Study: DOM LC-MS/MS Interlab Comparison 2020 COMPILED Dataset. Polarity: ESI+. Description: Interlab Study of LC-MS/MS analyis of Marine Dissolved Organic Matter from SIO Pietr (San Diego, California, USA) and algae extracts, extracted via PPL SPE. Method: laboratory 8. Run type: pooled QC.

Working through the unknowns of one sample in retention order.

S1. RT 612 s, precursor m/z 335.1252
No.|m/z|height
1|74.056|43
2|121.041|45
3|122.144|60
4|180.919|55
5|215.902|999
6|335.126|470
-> The ion is C19H20NaO4+. Another ion of the same compound would help confirm this. Much of the strong signal is not assigned to this ion.

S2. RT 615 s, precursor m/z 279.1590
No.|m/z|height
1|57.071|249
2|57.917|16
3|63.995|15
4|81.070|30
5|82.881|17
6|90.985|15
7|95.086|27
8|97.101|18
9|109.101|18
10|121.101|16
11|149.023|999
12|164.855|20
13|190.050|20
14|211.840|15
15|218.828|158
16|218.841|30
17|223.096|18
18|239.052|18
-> [M+H]+ of C16H22O4; a weak lead is Dibutyl phthalate, CCCCOC(=O)c1ccccc1C(=O)OCCCC or something close to it. Class: Benzene and substituted derivatives. Estimated probability 0.65.
Chance of each structure for C16H22O4 [M+H]+: 65% Dibutyl phthalate, CCCCOC(=O)c1ccccc1C(=O)OCCCC; 8% Diisobutyl phthalate, CC(C)COC(=O)c1ccccc1C(=O)OCC(C)C; 27% something else
Annotated peaks: 57.071 = C4H9+; 149.023 = C8H5O3+

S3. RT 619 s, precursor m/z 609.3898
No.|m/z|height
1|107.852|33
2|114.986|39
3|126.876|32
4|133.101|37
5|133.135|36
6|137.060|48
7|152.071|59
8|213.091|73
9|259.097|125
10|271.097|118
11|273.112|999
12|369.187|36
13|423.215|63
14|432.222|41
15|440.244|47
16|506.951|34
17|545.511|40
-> [M+H]+ of C36H52N2O6; a weak lead is COc1cc(CNC(=O)CCCCC=CC(C)C)cc(-c2cc(CNC(=O)CCCCC=CC(C)C)cc(OC)c2O)c1O or something close to it. Estimated probability 0.52.
Chance of each structure for C36H52N2O6 [M+H]+: 48% COc1cc(CNC(=O)CCCCC=CC(C)C)cc(-c2cc(CNC(=O)CCCCC=CC(C)C)cc(OC)c2O)c1O; 6% COc1c(O)ccc(CNC(=O)CCCCC=CC(C)C)c1-c1c(CNC(=O)CCCCC=CC(C)C)ccc(O)c1OC; 6% COc1cc(CNC(=O)CCCCC=CC(C)C)cc(-c2c(CNC(=O)CCCCC=CC(C)C)ccc(O)c2OC)c1O; 5% COc1cc(CNC(=O)CCCCC=CC(C)C)ccc1Oc1cc(CNC(=O)CCCCC=CC(C)C)cc(OC)c1O; 35% something else
Annotated peaks: 137.060 = C8H9O2+; 152.071 = C8H10NO2+; 213.091 = C14H13O2+; 259.097 = C15H15O4+; 271.097 = C16H15O4+; 273.112 = C16H17O4+; 440.244 = C26H34NO5+

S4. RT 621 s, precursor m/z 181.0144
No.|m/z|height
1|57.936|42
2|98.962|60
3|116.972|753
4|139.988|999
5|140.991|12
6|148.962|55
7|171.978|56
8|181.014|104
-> Likely inorganic or metal-containing ion. Estimated probability 0.80.

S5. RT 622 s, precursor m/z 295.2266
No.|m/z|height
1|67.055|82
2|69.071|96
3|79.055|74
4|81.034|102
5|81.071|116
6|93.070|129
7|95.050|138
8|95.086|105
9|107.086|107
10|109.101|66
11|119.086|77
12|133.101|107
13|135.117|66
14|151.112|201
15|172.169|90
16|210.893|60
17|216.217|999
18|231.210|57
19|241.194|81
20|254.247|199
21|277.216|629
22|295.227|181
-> The ion is C18H31O3+. Estimated probability 1.00.
Annotated peaks: 67.055 = C5H7+; 69.071 = C5H9+; 79.055 = C6H7+; 81.034 = C5H5O+; 81.071 = C6H9+; 93.070 = C7H9+; 95.050 = C6H7O+; 95.086 = C7H11+; 107.086 = C8H11+; 109.101 = C8H13+; 119.086 = C9H11+; 133.101 = C10H13+; 135.117 = C10H15+; 151.112 = C10H15O+; 277.216 = C18H29O2+ (H2O lost); 295.227 = C18H31O3+ precursor

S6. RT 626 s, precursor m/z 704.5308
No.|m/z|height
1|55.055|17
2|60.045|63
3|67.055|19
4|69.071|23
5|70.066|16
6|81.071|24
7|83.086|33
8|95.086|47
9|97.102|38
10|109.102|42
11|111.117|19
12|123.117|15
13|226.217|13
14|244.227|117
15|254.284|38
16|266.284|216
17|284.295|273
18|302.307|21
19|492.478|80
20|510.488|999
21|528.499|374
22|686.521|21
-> [M+H]+ of C38H73NO10; a weak lead is Alpha-Galactouronosylceramide II, CCCCCCCCCCCCCCCC(O)C(COC1OC(C(=O)O)C(O)C(O)C1O)NC(=O)C(O)CCCCCCCCCCCC or something close to it. Class: Sphingolipids. Estimated probability 0.70.
Chance of each structure for C38H73NO10 [M+H]+: 70% Alpha-Galactouronosylceramide II, CCCCCCCCCCCCCCCC(O)C(COC1OC(C(=O)O)C(O)C(O)C1O)NC(=O)C(O)CCCCCCCCCCCC; 30% something else
Annotated peaks: 60.045 = C2H6NO+; 95.086 = C7H11+; 109.102 = C8H13+; 244.227 = C14H30NO2+; 266.284 = C18H36N+; 284.295 = C18H38NO+; 492.478 = C32H62NO2+; 510.488 = C32H64NO3+; 528.499 = C32H66NO4+

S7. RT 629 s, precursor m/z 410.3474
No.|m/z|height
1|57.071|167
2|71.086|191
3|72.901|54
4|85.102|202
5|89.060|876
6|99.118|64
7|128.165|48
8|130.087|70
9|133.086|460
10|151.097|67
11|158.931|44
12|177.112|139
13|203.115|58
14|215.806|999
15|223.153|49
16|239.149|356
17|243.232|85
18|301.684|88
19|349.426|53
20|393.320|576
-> The ion is C21H48NO6+. Class: Organooxygen compounds. Estimated probability 1.00.
Annotated peaks: 57.071 = C4H9+; 71.086 = C5H11+; 85.102 = C6H13+; 99.118 = C7H15+; 151.097 = C6H15O4+; 239.149 = C10H23O6+

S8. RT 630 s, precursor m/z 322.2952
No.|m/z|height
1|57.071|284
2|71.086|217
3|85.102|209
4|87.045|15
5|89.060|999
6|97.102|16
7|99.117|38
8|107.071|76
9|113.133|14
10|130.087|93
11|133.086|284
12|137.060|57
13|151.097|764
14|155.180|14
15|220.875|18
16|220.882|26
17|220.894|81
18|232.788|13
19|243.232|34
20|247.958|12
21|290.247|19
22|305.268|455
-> Likely 2-[2-(2-undecoxyethoxy)ethoxy]ethanol, CCCCCCCCCCCOCCOCCOCCO or a close isomer (C17H36O4, [M+NH4]+). Class: Organooxygen compounds. Estimated probability 0.72.
Chance of each structure for C17H36O4 [M+NH4]+: 72% 2-[2-(2-undecoxyethoxy)ethoxy]ethanol, CCCCCCCCCCCOCCOCCOCCO; 28% something else
Annotated peaks: 57.071 = C4H9+; 71.086 = C5H11+; 85.102 = C6H13+; 107.071 = C4H11O3+; 151.097 = C6H15O4+
